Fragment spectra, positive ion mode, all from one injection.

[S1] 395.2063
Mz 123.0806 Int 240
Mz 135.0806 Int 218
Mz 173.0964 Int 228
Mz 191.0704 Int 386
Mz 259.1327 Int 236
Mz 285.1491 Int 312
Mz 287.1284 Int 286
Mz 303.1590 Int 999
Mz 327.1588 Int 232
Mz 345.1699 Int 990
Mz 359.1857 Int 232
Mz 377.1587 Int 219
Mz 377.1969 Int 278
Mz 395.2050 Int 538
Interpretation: Losses from the precursor: H2O to 377.1969, 2 H2O to 359.1857. No confident formula. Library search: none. It comes off at 6.8 min.

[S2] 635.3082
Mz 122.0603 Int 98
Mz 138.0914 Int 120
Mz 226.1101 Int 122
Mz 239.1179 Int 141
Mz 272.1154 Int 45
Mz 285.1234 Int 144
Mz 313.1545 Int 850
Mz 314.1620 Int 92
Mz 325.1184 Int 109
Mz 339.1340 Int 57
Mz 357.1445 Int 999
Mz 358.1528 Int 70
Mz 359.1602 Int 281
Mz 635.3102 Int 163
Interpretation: C34H43N4O8+; most likely C34H42N4O8 as [M+H]+. No structure assigned. It comes off at 6.6 min.

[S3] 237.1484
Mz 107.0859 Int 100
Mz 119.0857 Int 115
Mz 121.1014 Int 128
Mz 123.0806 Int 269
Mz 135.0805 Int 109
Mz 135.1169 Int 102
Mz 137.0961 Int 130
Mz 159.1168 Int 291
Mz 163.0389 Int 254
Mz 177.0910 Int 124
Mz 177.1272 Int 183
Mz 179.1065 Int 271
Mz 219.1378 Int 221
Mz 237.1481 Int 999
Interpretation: C14H21O3+; most likely C14H20O3 as [M+H]+. No structure assigned. (p = 0.78). It comes off at 6.7 min.
Possible structures for C14H20O3 [M+H]+ (probability): CC(=O)C=C(C)C12OOC(C=C1C)CC2(C)C 0.16 | CC(=O)C=C(C)C12OC1(C)C1OC1CC2(C)C 0.05 | CC(=O)C=CC12OC1(C)C1(CCC2(C)C)CO1 0.03 | something else 0.76
Peak assignments: 107.0859 C8H11+ | 119.0857 C9H11+ | 135.1169 C10H15+ | 137.0961 C9H13O+ | 159.1168 C12H15+ | 177.0910 C11H13O2+ | 177.1272 C12H17O+ | 179.1065 C11H15O2+ | 219.1378 C14H19O2+ | 237.1481 C14H21O3+ precursor

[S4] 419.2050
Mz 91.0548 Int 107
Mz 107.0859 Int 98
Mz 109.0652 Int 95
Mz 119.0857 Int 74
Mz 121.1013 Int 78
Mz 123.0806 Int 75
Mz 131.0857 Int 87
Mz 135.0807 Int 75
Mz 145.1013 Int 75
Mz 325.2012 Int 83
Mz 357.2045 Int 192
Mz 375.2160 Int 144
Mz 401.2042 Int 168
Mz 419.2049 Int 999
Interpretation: Ion formula probably C21H32NaO7+. Another ion of the same compound would help confirm this. (p = 0.62). It comes off at 6.7 min.
Peak assignments: 91.0548 C7H7+ | 107.0859 C8H11+ | 109.0652 C7H9O+ | 119.0857 C9H11+ | 131.0857 C10H11+ | 325.2012 C18H29O5+ | 357.2045 C20H30NaO4+ | 375.2160 C20H32NaO5+ | 419.2049 C21H32NaO7+ precursor

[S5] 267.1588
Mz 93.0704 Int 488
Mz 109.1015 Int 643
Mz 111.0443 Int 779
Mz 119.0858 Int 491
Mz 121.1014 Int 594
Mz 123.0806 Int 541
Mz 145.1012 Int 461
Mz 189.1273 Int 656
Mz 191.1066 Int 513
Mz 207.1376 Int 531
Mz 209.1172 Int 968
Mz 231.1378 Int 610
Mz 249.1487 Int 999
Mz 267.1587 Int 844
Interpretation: C15H23O4+; most likely C15H22O4 as [M+H]+. No structure assigned. (p = 0.79). It comes off at 6.6 min.
Peak assignments: 93.0704 C7H9+ | 109.1015 C8H13+ | 111.0443 C6H7O2+ | 119.0858 C9H11+ | 189.1273 C13H17O+ | 191.1066 C12H15O2+ | 209.1172 C12H17O3+ | 231.1378 C15H19O2+ | 249.1487 C15H21O3+ | 267.1587 C15H23O4+ precursor

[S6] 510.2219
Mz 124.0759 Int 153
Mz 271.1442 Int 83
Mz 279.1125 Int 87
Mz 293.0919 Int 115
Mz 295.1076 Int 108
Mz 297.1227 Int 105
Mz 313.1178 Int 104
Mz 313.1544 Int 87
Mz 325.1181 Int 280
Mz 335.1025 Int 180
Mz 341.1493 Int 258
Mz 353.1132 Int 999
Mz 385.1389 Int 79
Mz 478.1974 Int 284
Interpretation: Losses from the precursor: CH4O to 478.1974. Small ions: 124.0759 C7H10NO+. Candidate ion formulas, none certain: C23H38NNaO8P+ (93% of fragment height). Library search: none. It comes off at 6.8 min.

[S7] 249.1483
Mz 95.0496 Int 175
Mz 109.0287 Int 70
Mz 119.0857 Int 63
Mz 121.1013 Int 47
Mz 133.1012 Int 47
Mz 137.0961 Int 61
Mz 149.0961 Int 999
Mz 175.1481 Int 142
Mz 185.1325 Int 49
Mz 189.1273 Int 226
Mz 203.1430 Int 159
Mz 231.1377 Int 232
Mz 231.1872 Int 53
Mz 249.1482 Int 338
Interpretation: C15H21O3+; most likely C15H20O3 as [M+H]+. No structure assigned. (p = 0.78). It comes off at 6.6 min.
Peak assignments: 95.0496 C6H7O+ | 109.0287 C6H5O2+ | 119.0857 C9H11+ | 137.0961 C9H13O+ | 149.0961 C10H13O+ | 175.1481 C13H19+ | 185.1325 C14H17+ | 189.1273 C13H17O+ | 203.1430 C14H19O+ | 249.1482 C15H21O3+ precursor

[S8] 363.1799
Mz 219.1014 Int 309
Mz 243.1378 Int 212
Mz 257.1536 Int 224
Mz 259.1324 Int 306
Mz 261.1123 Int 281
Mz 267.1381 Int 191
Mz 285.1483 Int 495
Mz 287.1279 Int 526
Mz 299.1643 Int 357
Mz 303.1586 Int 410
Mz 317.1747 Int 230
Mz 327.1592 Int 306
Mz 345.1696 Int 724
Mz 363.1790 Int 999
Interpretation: Losses from the precursor: H2O to 345.1696, 2 H2O to 327.1592, CH2O2 to 317.1747, CH2O2 + H2O to 299.1643. No confident formula. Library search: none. It comes off at 6.9 min.

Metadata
Source given for the study: environmental samples
Mass spectrometer: Q Exactive
Material: seawater dissolved organic matter
Extract: PPL solid-phase extraction
Dataset: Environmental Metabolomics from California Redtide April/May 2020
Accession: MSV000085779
